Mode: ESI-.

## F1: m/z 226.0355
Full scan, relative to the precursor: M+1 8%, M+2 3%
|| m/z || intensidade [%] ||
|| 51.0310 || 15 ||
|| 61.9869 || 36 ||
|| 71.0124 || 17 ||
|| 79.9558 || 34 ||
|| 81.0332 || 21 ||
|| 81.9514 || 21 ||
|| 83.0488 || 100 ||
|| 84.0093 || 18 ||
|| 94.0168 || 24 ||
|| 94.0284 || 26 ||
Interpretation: Reads as inorganic or metal-containing ion. This scan alone may not settle the call. Estimated probability 0.78. Eluted at 2.8 min. Energy setting: 60.

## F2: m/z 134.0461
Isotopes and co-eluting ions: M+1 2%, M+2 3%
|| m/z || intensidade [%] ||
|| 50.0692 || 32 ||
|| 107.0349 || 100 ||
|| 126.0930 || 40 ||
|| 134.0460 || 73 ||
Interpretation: Tentative composition C4H8NO4-. Estimated probability 0.90. Eluted at 2.3 min. Energy setting: 60.
Fragment ions: 107.0349 C3H7O4- loss of HCN; 134.0460 precursor

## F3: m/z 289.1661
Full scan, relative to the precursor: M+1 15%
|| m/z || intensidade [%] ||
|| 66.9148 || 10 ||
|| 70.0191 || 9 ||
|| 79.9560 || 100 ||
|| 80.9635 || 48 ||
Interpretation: Tentative composition C14H25O6-. Some main peaks are unassigned, so the spectrum may be mixed. Eluted at 2.9 min. Energy setting: 60.

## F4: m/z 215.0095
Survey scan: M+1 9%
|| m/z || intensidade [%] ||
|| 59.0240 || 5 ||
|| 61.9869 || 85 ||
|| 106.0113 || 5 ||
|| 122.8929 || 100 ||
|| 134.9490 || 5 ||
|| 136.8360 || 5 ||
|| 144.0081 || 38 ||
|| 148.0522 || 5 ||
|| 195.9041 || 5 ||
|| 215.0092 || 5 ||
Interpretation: Reads as inorganic or metal-containing ion. Estimated probability 0.80. Eluted at 2.4 min. Energy setting: 60.

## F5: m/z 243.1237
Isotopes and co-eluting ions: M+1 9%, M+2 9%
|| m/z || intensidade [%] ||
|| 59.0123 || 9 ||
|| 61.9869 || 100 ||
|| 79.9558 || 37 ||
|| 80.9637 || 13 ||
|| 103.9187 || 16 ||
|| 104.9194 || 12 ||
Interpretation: Reads as inorganic or metal-containing ion. Estimated probability 0.80. Eluted at 2.9 min. Energy setting: 60.

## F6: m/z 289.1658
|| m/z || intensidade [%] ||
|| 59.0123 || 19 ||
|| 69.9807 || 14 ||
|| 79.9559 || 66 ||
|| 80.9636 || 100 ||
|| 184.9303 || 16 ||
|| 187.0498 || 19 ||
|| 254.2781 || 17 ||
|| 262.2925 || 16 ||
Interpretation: Tentative composition C14H25O6-. This scan alone may not settle the call. Some main peaks are unassigned, so the spectrum may be mixed. The spectrum may be mixed. Eluted at 3.2 min. Energy setting: 60.

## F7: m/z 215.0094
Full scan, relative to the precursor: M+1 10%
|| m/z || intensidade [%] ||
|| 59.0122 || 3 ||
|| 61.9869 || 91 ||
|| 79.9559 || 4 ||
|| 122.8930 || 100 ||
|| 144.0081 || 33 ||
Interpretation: Reads as inorganic or metal-containing ion. Estimated probability 0.80. Eluted at 3.0 min. Energy setting: 60.

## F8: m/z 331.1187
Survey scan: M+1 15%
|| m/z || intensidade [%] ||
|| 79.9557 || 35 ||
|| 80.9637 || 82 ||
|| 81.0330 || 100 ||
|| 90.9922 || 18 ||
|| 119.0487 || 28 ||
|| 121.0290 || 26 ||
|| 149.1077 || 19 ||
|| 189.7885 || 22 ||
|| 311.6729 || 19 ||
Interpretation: Tentative composition C18H19O6-. Another ion of the same compound would help confirm this. Some main peaks are unassigned, so the spectrum may be mixed. Eluted at 3.4 min. Energy setting: 60.

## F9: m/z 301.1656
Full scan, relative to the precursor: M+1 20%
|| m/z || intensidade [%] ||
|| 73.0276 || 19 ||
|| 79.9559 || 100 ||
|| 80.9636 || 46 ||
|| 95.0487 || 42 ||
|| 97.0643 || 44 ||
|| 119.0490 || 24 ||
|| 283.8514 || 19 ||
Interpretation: Composition C15H25O6-; not identified further. This scan alone may not settle the call. Some main peaks are unassigned, so the spectrum may be mixed. Eluted at 3.6 min. Energy setting: 60.

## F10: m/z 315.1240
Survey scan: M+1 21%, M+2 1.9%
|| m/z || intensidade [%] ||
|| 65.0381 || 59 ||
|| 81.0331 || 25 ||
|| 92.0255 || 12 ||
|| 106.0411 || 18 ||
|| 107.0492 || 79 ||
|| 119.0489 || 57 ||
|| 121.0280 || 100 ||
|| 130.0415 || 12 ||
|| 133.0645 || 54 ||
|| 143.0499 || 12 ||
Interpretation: Composition C18H19O5-; not identified further. Eluted at 3.7 min. Energy setting: 60.

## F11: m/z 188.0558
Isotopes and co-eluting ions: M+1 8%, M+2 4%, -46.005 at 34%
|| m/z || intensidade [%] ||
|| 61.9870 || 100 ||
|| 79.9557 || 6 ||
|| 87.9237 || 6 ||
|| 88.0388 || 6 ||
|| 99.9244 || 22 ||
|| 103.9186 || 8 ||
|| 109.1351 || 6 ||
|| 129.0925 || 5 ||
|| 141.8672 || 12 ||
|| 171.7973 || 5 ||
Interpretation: Tentative composition C7H10NO5-. This scan alone may not settle the call. Eluted at 2.7 min. Energy setting: 60.

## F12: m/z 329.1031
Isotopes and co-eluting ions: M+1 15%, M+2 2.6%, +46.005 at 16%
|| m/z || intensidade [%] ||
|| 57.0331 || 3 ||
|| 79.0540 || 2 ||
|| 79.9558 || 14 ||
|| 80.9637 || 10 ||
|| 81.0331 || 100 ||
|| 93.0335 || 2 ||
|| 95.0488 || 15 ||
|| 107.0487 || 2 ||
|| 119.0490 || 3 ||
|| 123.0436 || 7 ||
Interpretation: Tentative composition C18H17O6-. This scan alone may not settle the call. Eluted at 3.4 min. Energy setting: 60.

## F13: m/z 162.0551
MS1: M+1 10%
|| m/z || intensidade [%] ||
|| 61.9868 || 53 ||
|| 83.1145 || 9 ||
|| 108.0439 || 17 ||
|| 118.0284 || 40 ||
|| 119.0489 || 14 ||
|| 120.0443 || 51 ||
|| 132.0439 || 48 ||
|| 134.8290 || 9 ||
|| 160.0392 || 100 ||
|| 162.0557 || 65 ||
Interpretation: Precursor loses C2H2O to 120.0443, HNCO to 119.0489. No confident formula. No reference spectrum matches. Eluted at 3.2 min. Energy setting: 60.

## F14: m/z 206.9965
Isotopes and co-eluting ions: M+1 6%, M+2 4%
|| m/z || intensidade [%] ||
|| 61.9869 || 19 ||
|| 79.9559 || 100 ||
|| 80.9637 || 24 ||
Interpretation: Tentative composition C6H7O6S-. Eluted at 2.6 min. Energy setting: 60.

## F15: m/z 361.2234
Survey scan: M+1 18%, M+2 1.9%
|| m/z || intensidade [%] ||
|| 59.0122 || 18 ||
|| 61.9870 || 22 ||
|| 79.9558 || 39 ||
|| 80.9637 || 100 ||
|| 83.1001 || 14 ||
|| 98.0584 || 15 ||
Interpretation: Tentative composition C18H33O7-. Another ion of the same compound would help confirm this. Some main peaks are unassigned, so the spectrum may be mixed. Eluted at 3.5 min. Energy setting: 60.

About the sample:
Source: Rattus norvegicus
MS platform: Thermo Q Exactive Orbitrap
Material: feces
Treatment: normal saline (control)
Health: healthy control
Sample metadata: concentration: 0.90%; duration: 2 weeks; sample source: normal saline
Data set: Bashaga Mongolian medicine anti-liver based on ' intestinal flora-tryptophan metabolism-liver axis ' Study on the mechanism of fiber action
